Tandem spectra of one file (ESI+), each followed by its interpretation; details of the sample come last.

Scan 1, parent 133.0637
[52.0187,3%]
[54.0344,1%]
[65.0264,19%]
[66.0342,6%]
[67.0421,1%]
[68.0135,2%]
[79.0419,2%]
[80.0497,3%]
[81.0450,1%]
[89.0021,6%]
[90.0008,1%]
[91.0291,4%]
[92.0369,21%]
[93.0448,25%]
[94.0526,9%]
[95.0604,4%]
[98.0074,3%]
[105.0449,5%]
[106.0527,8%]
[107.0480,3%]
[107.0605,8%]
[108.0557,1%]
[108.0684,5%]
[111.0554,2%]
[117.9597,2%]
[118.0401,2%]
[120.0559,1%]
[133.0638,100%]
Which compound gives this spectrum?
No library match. Formula: undetermined. Losses from the precursor: HCN to 106.0527. Small ions: 120.0559 C6H6N3+, 118.0401 C6H4N3+, 105.0449 C6H5N2+, 93.0448 C5H5N2+, 91.0291 C5H3N2+, 66.0342 C4H4N+. Retention time: 7.7 min.

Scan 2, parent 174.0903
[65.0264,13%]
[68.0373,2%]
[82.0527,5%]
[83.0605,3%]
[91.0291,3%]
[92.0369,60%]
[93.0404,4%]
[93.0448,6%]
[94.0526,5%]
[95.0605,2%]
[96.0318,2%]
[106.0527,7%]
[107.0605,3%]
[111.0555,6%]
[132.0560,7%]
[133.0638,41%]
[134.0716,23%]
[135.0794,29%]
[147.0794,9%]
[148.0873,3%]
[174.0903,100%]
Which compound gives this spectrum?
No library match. Formula: undetermined. Losses from the precursor: HCN to 147.0794. Small ions: 134.0716 C7H8N3+, 132.0560 C7H6N3+, 107.0605 C6H7N2+. Retention time: 7.9 min.

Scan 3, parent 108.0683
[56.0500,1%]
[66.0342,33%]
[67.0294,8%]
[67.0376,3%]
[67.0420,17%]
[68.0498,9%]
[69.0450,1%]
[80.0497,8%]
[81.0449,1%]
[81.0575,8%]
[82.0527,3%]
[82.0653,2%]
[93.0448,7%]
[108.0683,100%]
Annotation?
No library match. Formula: undetermined. Losses from the precursor: HCN to 81.0575. Small ions: 93.0448 C5H5N2+, 80.0497 C5H6N+, 68.0498 C4H6N+, 67.0294 C3H3N2+, 66.0342 C4H4N+. Retention time: 7.7 min.

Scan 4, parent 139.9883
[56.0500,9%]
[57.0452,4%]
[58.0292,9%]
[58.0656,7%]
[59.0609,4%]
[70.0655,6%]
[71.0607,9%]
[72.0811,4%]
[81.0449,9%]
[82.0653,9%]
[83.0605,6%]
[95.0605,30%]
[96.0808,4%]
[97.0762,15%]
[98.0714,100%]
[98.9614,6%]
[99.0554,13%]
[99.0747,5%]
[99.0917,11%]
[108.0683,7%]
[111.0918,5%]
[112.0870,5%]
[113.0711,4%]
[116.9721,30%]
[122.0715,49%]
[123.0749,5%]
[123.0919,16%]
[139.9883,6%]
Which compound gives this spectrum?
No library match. Formula: undetermined. Retention time: 7.9 min.

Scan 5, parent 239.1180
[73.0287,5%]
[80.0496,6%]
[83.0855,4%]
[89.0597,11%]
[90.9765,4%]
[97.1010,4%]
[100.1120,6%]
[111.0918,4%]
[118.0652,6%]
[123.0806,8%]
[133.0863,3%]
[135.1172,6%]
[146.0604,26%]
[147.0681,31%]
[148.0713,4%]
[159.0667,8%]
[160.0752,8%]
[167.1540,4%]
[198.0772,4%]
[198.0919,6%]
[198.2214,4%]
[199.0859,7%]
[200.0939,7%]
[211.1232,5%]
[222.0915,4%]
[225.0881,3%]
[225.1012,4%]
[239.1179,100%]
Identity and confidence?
Likely formula C15H14N2O ([M+H]+, ion C15H15N2O+). A better scan would help confirm this. Retention time: 7.6 min.
Fragment ions: 80.0496 C5H6N+ | 118.0652 C8H8N+ | 123.0806 C8H11O+ | 146.0604 C9H8NO+ | 147.0681 C9H9NO+• | 160.0752 C10H10NO+ | 198.0919 C13H12NO+ | 199.0859 C12H11N2O+ | 200.0939 C12H12N2O+• | 211.1232 C14H15N2+ | 222.0915 C15H12NO+ | 239.1179 C15H15N2O+ precursor

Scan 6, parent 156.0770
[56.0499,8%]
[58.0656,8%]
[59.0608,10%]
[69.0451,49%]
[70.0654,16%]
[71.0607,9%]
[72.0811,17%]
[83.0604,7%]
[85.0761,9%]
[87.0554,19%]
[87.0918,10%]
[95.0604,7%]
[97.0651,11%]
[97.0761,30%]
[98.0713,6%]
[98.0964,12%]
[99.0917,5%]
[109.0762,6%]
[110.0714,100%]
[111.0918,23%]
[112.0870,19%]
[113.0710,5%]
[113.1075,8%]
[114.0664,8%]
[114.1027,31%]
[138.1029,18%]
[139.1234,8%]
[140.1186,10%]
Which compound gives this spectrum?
Tentatively histidine, NC(Cc1c[nH]cn1)C(=O)O (C6H9N3O2, [M+H]+). Retention time: 7.7 min.
Ranked candidates for C6H9N3O2 [M+H]+: histidine, NC(Cc1c[nH]cn1)C(=O)O (0.63) | not listed (0.37)
Fragment ions: 56.0499 C3H6N+ | 58.0656 C3H8N+ | 59.0608 C2H7N2+ | 69.0451 C3H5N2+ | 70.0654 C4H8N+ | 71.0607 C3H7N2+ | 72.0811 C4H10N+ | 83.0604 C4H7N2+ | 85.0761 C4H9N2+ | 87.0554 C3H7N2O+ | 95.0604 C5H7N2+ | 97.0761 C5H9N2+ | 98.0713 C4H8N3+ | 110.0714 C5H8N3+ | 112.0870 C5H10N3+ | 113.0710 C5H9N2O+ | 114.0664 C4H8N3O+

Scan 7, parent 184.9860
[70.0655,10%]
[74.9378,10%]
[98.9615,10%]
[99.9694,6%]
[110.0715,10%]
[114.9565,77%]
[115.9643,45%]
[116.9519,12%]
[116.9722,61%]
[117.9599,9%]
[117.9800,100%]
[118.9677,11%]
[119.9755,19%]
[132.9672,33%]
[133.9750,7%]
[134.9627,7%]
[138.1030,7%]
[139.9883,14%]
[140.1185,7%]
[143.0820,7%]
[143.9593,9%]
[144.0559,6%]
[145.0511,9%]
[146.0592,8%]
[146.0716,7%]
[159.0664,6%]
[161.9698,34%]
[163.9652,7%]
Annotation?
Likely inorganic or metal-containing ion. A better scan would help confirm this. Retention time: 7.6 min.

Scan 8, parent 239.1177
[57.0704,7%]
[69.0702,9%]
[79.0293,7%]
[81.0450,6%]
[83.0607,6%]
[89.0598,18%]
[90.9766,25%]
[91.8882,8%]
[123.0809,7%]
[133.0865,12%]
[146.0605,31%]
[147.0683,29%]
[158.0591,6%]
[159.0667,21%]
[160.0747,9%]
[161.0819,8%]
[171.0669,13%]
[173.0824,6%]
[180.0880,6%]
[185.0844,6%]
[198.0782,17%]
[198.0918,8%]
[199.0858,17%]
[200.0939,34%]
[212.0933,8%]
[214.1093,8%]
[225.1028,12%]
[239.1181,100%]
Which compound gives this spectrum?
Tentative composition C15H15N2O+. A better scan would help confirm this. Retention time: 7.9 min.

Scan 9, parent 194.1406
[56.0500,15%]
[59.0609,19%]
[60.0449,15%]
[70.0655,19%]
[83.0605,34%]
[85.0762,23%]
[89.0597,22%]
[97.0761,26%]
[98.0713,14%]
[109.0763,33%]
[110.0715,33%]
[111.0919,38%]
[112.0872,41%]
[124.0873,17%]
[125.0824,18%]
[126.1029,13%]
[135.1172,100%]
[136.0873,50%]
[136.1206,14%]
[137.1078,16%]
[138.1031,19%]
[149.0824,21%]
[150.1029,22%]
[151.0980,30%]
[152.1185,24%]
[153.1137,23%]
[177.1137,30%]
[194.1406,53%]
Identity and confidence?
Tentative composition C9H16N5+. A better scan would help confirm this. Retention time: 8.0 min.
Fragment ions: 56.0500 C3H6N+ | 59.0609 C2H7N2+ | 70.0655 C4H8N+ | 83.0605 C4H7N2+ | 85.0762 C4H9N2+ | 97.0761 C5H9N2+ | 98.0713 C4H8N3+ | 109.0763 C6H9N2+ | 110.0715 C5H8N3+ | 111.0919 C6H11N2+ | 112.0872 C5H10N3+ | 124.0873 C6H10N3+ | 125.0824 C5H9N4+ | 126.1029 C6H12N3+ | 136.0873 C7H10N3+ | 137.1078 C8H13N2+ | 138.1031 C7H12N3+ | 149.0824 C7H9N4+ | 150.1029 C8H12N3+ | 151.0980 C7H11N4+ | 152.1185 C8H14N3+ | 153.1137 C7H13N4+ | 194.1406 C9H16N5+ precursor

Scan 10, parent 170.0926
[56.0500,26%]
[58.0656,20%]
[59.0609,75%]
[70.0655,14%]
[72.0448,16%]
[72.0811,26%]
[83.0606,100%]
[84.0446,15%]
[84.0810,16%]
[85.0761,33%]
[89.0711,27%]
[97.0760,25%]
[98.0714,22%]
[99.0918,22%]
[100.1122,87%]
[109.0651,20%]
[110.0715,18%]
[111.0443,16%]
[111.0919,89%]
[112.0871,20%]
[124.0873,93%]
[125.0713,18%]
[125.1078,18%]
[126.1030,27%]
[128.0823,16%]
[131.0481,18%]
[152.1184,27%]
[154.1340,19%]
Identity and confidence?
Likely formula C7H11N3O2 ([M+H]+, ion C7H12N3O2+). Retention time: 7.9 min.
Ranked candidates: 1-Methyl-L-histidine, Cn1cnc(CC(N)C(=O)O)c1 as [M+H]+ (0.06) | 3-methylhistidine, C[n+]1c[nH]cc1CC(N)C(=O)O as [M+H]+ (0.06) | 2-(1H-imidazol-5-ylmethylamino)propanoic acid, CC(NCc1cnc[nH]1)C(=O)O as [M+H]+ (0.04) | not listed (0.84)
Fragment ions: 56.0500 C3H6N+ | 58.0656 C3H8N+ | 59.0609 C2H7N2+ | 70.0655 C4H8N+ | 72.0448 C3H6NO+ | 72.0811 C4H10N+ | 83.0606 C4H7N2+ | 84.0446 C4H6NO+ | 84.0810 C5H10N+ | 85.0761 C4H9N2+ | 89.0711 C3H9N2O+ | 97.0760 C5H9N2+ | 98.0714 C4H8N3+ | 99.0918 C5H11N2+ | 110.0715 C5H8N3+ | 111.0443 C6H7O2+ | 111.0919 C6H11N2+ | 112.0871 C5H10N3+ | 124.0873 C6H10N3+ | 125.0713 C6H9N2O+ | 126.1030 C6H12N3+ | 128.0823 C5H10N3O+

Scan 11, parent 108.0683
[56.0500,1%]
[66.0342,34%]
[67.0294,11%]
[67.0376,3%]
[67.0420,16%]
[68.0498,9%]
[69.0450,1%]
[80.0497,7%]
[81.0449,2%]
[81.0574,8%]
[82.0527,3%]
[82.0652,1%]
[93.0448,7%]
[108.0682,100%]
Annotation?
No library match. Formula: undetermined. Losses from the precursor: HCN to 81.0574. Small ions: 93.0448 C5H5N2+, 80.0497 C5H6N+, 68.0498 C4H6N+, 67.0294 C3H3N2+, 66.0342 C4H4N+. Retention time: 8.0 min.

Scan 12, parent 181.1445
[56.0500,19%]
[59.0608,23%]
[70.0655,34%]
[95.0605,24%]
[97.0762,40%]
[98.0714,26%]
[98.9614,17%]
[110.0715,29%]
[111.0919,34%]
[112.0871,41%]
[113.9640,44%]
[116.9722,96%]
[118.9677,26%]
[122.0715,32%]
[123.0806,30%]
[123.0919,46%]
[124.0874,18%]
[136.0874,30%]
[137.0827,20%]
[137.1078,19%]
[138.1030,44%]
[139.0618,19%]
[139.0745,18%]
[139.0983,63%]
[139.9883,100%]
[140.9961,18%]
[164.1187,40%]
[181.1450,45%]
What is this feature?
Tentative composition C9H17N4+. A better scan would help confirm this. Retention time: 7.9 min.
Fragment ions: 56.0500 C3H6N+ | 59.0608 C2H7N2+ | 70.0655 C4H8N+ | 95.0605 C5H7N2+ | 97.0762 C5H9N2+ | 98.0714 C4H8N3+ | 110.0715 C5H8N3+ | 111.0919 C6H11N2+ | 112.0871 C5H10N3+ | 122.0715 C6H8N3+ | 123.0919 C7H11N2+ | 124.0874 C6H10N3+ | 136.0874 C7H10N3+ | 137.0827 C6H9N4+ | 137.1078 C8H13N2+ | 138.1030 C7H12N3+ | 139.0983 C6H11N4+ | 164.1187 C9H14N3+ | 181.1450 C9H17N4+ precursor

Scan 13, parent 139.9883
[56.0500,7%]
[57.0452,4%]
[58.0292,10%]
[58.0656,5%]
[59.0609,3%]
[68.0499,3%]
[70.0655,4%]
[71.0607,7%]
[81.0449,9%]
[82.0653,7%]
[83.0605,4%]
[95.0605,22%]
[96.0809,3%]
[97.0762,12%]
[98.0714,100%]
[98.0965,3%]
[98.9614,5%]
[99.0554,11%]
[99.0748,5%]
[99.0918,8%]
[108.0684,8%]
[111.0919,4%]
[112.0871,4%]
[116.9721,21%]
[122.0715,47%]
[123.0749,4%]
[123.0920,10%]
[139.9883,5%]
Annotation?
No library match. Formula: undetermined. Retention time: 7.7 min.

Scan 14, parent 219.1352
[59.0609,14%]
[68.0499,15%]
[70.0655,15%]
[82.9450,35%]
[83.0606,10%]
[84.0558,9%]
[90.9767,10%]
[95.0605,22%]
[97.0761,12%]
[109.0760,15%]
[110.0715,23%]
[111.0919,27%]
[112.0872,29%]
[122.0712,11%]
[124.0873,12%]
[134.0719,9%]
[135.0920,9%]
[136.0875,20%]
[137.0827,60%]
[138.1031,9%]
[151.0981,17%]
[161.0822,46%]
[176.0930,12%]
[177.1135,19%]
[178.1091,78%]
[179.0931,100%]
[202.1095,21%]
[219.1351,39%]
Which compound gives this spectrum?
Composition C10H15N6+; not identified further. A better scan would help confirm this. Retention time: 7.6 min.
Fragment ions: 59.0609 C2H7N2+ | 68.0499 C4H6N+ | 70.0655 C4H8N+ | 83.0606 C4H7N2+ | 84.0558 C3H6N3+ | 95.0605 C5H7N2+ | 97.0761 C5H9N2+ | 109.0760 C6H9N2+ | 110.0715 C5H8N3+ | 111.0919 C6H11N2+ | 112.0872 C5H10N3+ | 122.0712 C6H8N3+ | 124.0873 C6H10N3+ | 134.0719 C7H8N3+ | 135.0920 C8H11N2+ | 136.0875 C7H10N3+ | 137.0827 C6H9N4+ | 138.1031 C7H12N3+ | 151.0981 C7H11N4+ | 161.0822 C8H9N4+ | 176.0930 C8H10N5+ | 178.1091 C8H12N5+ | 202.1095 C10H12N5+ | 219.1351 C10H15N6+ precursor

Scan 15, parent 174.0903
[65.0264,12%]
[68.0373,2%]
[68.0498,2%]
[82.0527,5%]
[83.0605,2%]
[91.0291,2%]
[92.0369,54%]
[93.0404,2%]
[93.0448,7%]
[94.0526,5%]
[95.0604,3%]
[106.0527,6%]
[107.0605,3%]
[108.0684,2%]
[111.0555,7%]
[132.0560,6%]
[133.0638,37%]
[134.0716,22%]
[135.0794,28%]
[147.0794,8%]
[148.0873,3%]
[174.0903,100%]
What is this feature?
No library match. Formula: undetermined. Losses from the precursor: HCN to 147.0794. Small ions: 134.0716 C7H8N3+, 132.0560 C7H6N3+. Retention time: 7.8 min.

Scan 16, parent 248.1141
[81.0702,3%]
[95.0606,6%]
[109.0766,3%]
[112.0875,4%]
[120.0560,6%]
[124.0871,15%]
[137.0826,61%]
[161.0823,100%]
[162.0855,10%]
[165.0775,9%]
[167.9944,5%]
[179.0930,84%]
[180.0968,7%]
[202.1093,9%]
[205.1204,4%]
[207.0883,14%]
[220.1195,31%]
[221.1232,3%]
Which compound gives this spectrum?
Tentative composition C11H14N5O2+. Retention time: 7.8 min.
Fragment ions: 95.0606 C5H7N2+ | 120.0560 C6H6N3+ | 124.0871 C6H10N3+ | 137.0826 C6H9N4+ | 161.0823 C8H9N4+ | 165.0775 C7H9N4O+ | 179.0930 C8H11N4O+ | 202.1093 C10H12N5+ | 207.0883 C9H11N4O2+ | 220.1195 C10H14N5O+

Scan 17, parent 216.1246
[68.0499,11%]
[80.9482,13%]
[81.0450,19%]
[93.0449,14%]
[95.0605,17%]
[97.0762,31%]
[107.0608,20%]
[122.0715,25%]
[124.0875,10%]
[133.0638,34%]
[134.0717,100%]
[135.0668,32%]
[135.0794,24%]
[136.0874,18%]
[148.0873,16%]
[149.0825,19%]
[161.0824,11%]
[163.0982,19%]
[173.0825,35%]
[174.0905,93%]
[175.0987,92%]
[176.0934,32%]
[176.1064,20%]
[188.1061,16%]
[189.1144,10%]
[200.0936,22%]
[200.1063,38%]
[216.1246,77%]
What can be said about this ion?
Composition C11H14N5+; not identified further. A better scan would help confirm this. Retention time: 7.8 min.
Fragment ions: 68.0499 C4H6N+ | 81.0450 C4H5N2+ | 93.0449 C5H5N2+ | 95.0605 C5H7N2+ | 97.0762 C5H9N2+ | 107.0608 C6H7N2+ | 122.0715 C6H8N3+ | 124.0875 C6H10N3+ | 133.0638 C7H7N3+• | 134.0717 C7H8N3+ | 135.0668 C6H7N4+ | 135.0794 C7H9N3+• | 136.0874 C7H10N3+ | 148.0873 C8H10N3+ | 149.0825 C7H9N4+ | 161.0824 C8H9N4+ | 163.0982 C8H11N4+ | 173.0825 C9H9N4+ | 174.0905 C9H10N4+• | 175.0987 C9H11N4+ | 176.0934 C8H10N5+ | 176.1064 C9H12N4+• | 188.1061 C10H12N4+• | 189.1144 C10H13N4+ | 200.0936 C10H10N5+ | 200.1063 C11H12N4+• | 216.1246 C11H14N5+ precursor

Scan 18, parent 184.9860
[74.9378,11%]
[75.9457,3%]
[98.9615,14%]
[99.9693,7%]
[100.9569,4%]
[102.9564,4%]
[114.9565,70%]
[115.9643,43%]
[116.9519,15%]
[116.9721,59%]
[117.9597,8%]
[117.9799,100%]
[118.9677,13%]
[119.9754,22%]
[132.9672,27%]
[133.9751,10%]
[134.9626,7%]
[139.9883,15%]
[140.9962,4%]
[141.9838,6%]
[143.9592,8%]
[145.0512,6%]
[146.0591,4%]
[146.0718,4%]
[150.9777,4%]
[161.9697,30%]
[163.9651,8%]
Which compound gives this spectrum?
Likely inorganic or metal-containing ion. Retention time: 7.8 min.

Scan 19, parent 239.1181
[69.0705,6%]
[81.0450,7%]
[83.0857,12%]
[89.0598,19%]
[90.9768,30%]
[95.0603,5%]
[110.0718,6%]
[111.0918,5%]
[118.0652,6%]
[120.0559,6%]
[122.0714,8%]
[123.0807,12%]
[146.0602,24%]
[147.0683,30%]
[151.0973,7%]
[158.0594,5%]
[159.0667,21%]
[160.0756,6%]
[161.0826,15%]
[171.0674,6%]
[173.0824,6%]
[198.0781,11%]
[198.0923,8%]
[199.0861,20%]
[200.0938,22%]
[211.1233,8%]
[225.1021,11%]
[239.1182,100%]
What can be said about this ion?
Likely formula C15H14N2O ([M+H]+, ion C15H15N2O+). A better scan would help confirm this. Retention time: 7.7 min.
Fragment ions: 69.0705 C5H9+ | 81.0450 C4H5N2+ | 95.0603 C5H7N2+ | 118.0652 C8H8N+ | 123.0807 C8H11O+ | 146.0602 C9H8NO+ | 147.0683 C9H9NO+• | 158.0594 C10H8NO+ | 160.0756 C10H10NO+ | 171.0674 C11H9NO+• | 198.0923 C13H12NO+ | 199.0861 C12H11N2O+ | 200.0938 C12H12N2O+• | 211.1233 C14H15N2+ | 225.1021 C14H13N2O+ | 239.1182 C15H15N2O+ precursor

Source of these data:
Source: Mus musculus
Instrument: Q Exactive
Preparation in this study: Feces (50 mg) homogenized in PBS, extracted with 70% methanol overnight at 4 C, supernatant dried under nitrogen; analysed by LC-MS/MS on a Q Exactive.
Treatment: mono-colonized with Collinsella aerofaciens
Material: feces
Data set: Mono-Colonized GF Reporter Mice
